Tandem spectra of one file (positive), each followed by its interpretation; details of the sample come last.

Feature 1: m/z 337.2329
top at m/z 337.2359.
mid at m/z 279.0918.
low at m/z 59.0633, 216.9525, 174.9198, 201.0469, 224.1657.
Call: Best ion formula, uncertain: C18H34NaO4+. Another ion of the same compound would help confirm this. Elutes at 0.9 min.

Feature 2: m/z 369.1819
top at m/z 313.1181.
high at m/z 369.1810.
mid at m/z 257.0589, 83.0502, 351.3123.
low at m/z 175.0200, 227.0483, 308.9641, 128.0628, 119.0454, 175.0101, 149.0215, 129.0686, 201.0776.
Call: Best ion formula, uncertain: C21H25N2O4+. This scan alone may not settle the call. (p = 0.71). Elutes at 0.9 min.
Peak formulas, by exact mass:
  m/z 83.0502 C5H7O+
  m/z 313.1181 C17H17N2O4+ (C4H8 lost)
  m/z 369.1810 precursor

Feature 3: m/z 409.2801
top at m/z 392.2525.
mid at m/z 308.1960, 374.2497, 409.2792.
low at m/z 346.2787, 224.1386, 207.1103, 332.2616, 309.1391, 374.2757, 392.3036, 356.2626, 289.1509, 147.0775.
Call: Best ion formula, uncertain: C21H37N4O4+. (p = 0.89). Elutes at 0.9 min.
Peak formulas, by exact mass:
  m/z 207.1103 C6H15N4O4+
  m/z 224.1386 C11H18N3O2+
  m/z 308.1960 C16H26N3O3+
  m/z 392.2525 C21H34N3O4+ (NH3 lost)
  m/z 409.2792 precursor
Ranked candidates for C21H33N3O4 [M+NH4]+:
  CC(C)(C)C(=O)Nc1cc(NC(=O)C(C)(C)C)c(O)c(NC(=O)C(C)(C)C)c1 (in silico) 0.17
  something else 0.83

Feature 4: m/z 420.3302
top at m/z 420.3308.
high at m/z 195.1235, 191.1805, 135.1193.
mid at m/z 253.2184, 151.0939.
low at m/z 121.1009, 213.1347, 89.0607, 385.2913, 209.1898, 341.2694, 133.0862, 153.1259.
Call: Ion C22H46NO6+, likely [M+NH4]+ of C22H42O6; structure open. (p = 0.81). Elutes at 0.9 min.
Peak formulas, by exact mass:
  m/z 121.1009 C9H13+
  m/z 191.1805 C14H23+
  m/z 195.1235 C8H19O5+
  m/z 209.1898 C14H25O+
  m/z 341.2694 C20H37O4+ (C2H9NO2 lost)
  m/z 420.3308 precursor

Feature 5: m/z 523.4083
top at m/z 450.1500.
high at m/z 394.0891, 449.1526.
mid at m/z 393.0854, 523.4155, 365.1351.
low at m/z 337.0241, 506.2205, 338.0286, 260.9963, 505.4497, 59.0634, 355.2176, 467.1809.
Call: Best ion formula, uncertain: C30H55N2O5+. Another ion of the same compound would help confirm this. Much of the strong signal is not assigned to this ion. Elutes at 0.9 min.

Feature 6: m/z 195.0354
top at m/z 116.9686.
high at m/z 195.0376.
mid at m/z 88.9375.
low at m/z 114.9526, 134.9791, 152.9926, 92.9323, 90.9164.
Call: Reads as inorganic or metal-containing ion. (p = 0.80). Elutes at 0.9 min.

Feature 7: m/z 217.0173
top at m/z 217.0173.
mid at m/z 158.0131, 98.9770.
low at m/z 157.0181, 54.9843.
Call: Likely iron adduct ion: FeC10H11NO+. (p = 0.55). Elutes at 0.9 min.

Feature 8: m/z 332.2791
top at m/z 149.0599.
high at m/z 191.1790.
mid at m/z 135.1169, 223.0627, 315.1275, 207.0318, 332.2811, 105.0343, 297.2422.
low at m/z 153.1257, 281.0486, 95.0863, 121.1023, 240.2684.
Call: Best ion formula, uncertain: C18H38NO4+. This scan alone may not settle the call. Elutes at 0.9 min.

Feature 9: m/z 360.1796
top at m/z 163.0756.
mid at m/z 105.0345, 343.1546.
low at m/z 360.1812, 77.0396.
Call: [M+NH4]+ of C20H22O5; a weak lead is Di(propylene glycol) dibenzoate, CC(COCC(C)OC(=O)c1ccccc1)OC(=O)c1ccccc1 or something close to it. (p = 0.58). Elutes at 0.9 min.
Peak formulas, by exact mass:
  m/z 105.0345 C7H5O+
  m/z 163.0756 C10H11O2+
  m/z 343.1546 C20H23O5+ (NH3 lost)
  m/z 360.1812 precursor
Ranked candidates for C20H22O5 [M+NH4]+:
  Di(propylene glycol) dibenzoate, CC(COCC(C)OC(=O)c1ccccc1)OC(=O)c1ccccc1 0.40
  3-(3-benzoyloxypropoxy)propyl benzoate, O=C(OCCCOCCCOC(=O)c1ccccc1)c1ccccc1 0.08
  2-(2-benzoyloxypropoxy)propyl benzoate, CC(COC(=O)c1ccccc1)OCC(C)OC(=O)c1ccccc1 0.04
  2-(1-benzoyloxypropan-2-yloxy)propyl benzoate, CC(COC(=O)c1ccccc1)OC(C)COC(=O)c1ccccc1 0.03
  something else 0.45

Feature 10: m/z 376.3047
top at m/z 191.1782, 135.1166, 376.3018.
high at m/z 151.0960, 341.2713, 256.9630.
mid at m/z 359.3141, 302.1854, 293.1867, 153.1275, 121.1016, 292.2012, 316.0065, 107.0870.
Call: Precursor loses H2O + NH3 to 341.2713. By mass alone: 121.1016 C9H13+, 107.0870 C8H11+. Elutes at 0.9 min.

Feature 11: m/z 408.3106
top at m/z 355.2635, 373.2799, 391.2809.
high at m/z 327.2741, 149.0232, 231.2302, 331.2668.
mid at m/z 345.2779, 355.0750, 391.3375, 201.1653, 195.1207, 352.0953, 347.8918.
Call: Ion formula C24H42NO4+; adduct and structure open. Elutes at 1.0 min.

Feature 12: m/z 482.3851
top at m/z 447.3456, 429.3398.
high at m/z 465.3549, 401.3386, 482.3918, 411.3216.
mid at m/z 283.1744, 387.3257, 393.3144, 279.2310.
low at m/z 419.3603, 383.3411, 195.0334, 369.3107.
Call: Ion C28H52NO5+, likely [M+NH4]+ of C28H48O5; structure open. (p = 0.82). Elutes at 1.0 min.
Peak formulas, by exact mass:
  m/z 279.2310 C18H31O2+
  m/z 387.3257 C26H43O2+ (C2H9NO3 lost)
  m/z 393.3144 C28H41O+ (H11NO4 lost)
  m/z 429.3398 C28H45O3+ (2 H2O + NH3 lost)
  m/z 447.3456 C28H47O4+ (H2O + NH3 lost)
  m/z 465.3549 C28H49O5+ (NH3 lost)

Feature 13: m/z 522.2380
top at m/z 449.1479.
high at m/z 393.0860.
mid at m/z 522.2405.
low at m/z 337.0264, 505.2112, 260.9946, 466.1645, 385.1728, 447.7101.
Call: Tentative formulas, best first: C27H37N3NaO4S+ (score 0.08, explains 90%). Elutes at 1.0 min.

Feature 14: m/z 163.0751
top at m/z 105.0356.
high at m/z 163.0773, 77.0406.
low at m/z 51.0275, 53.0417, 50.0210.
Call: Best ion formula, uncertain: C10H11O2+. This scan alone may not settle the call. Much of the strong signal is not assigned to this ion. Elutes at 1.0 min.

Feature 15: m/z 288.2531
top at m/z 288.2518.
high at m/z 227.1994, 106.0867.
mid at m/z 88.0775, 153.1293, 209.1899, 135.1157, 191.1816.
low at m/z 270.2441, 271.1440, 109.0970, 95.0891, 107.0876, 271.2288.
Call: Ion formula C16H34NO3+; adduct and structure open. This scan alone may not settle the call. Elutes at 1.0 min.

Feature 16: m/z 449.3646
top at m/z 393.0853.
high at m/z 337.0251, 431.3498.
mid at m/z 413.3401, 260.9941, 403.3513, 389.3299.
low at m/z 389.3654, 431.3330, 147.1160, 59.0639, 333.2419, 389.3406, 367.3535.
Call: Best ion formula, uncertain: C28H49O4+. This scan alone may not settle the call. Elutes at 1.0 min.

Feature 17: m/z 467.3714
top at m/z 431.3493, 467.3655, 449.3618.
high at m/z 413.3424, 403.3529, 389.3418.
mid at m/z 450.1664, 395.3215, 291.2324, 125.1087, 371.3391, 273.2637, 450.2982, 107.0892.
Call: Precursor loses H2O to 449.3618, 3 H2O to 413.3424. By mass alone: 125.1087 C7H13N2+. Elutes at 1.0 min.

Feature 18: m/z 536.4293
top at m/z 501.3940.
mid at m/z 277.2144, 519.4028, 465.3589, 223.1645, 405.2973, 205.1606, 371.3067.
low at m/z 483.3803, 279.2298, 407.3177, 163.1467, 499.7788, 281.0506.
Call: Best ion formula, uncertain: C32H58NO5+. This scan alone may not settle the call. (p = 0.73). Elutes at 1.0 min.
Peak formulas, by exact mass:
  m/z 205.1606 C14H21O+
  m/z 407.3177 C25H43O4+
  m/z 465.3589 C28H49O5+ (C4H9N lost)
  m/z 501.3940 C32H53O4+ (H2O + NH3 lost)
  m/z 519.4028 C32H55O5+ (NH3 lost)

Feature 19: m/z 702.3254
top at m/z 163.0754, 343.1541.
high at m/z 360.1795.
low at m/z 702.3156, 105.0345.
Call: [2M+NH4]+ of C20H22O5; a weak lead is Di(propylene glycol) dibenzoate, CC(COCC(C)OC(=O)c1ccccc1)OC(=O)c1ccccc1 or something close to it. Another ion of the same compound would help confirm this. (p = 0.69). Elutes at 1.0 min.
Peak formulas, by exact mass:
  m/z 163.0754 C10H11O2+
  m/z 343.1541 C20H23O5+
  m/z 360.1795 C20H26NO5+

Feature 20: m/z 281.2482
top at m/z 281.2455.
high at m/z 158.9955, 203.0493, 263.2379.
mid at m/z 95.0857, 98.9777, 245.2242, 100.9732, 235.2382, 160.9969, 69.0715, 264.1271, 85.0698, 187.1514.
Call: Best ion formula, uncertain: C18H33O2+. Elutes at 1.1 min.

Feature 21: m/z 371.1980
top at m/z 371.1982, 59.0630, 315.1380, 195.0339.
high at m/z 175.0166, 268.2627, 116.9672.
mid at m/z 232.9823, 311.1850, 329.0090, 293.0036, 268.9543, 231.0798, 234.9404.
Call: Precursor loses C4H8 to 315.1380. Elutes at 1.1 min.

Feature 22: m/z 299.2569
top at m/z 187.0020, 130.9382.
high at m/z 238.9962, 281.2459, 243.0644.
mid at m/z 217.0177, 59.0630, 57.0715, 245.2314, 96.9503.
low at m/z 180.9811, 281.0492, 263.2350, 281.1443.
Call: Best ion formula, uncertain: C18H35O3+. Much of the strong signal is not assigned to this ion. Elutes at 1.1 min.

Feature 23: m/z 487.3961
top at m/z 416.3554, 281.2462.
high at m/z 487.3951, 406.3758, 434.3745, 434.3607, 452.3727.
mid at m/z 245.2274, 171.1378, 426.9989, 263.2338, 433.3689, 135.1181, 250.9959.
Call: Best ion formula, uncertain: C28H55O6+. This scan alone may not settle the call. Elutes at 1.2 min.

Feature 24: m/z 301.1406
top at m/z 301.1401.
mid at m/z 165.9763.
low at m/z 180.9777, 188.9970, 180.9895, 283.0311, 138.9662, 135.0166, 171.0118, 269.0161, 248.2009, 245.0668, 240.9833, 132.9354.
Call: Best ion formula, uncertain: C16H22NaO4+. Elutes at 1.2 min.

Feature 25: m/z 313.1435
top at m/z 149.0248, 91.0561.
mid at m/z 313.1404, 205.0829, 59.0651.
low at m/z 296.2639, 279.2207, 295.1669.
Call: Ion formula C19H21O4+; adduct and structure open. This scan alone may not settle the call. Elutes at 1.2 min.

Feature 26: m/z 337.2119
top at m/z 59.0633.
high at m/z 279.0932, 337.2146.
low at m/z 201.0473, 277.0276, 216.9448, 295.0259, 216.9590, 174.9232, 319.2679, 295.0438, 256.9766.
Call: Best ion formula, uncertain: C18H34KO3+. Another ion of the same compound would help confirm this. Much of the strong signal is not assigned to this ion. Elutes at 1.2 min.

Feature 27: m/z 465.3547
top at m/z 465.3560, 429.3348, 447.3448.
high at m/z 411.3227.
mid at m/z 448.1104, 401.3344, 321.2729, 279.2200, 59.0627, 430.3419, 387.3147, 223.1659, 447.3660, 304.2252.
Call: Ion C28H49O5+, likely [M+H]+ of C28H48O5; structure open. (p = 0.75). Elutes at 1.2 min.
Peak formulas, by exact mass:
  m/z 387.3147 C22H43O5+ (C6H6 lost)
  m/z 429.3348 C28H45O3+ (2 H2O lost)
  m/z 447.3448 C28H47O4+ (H2O lost)
  m/z 465.3560 precursor

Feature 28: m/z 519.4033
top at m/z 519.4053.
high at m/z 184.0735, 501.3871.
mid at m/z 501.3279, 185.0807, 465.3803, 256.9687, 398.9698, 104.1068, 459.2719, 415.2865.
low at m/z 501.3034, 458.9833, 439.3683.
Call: By mass alone: 104.1068 C5H14NO+. Elutes at 1.2 min.

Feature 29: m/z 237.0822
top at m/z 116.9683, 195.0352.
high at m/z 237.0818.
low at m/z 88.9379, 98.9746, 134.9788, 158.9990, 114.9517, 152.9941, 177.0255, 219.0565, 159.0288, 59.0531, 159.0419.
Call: Likely calcium adduct ion: CaC8H21O3S+. (p = 0.93). Elutes at 1.2 min.

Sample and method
Organism: Homo sapiens
Method: positive mode QTOF
Material: fasted plasma
Clinical group: bipolar disorder (type I)
Project: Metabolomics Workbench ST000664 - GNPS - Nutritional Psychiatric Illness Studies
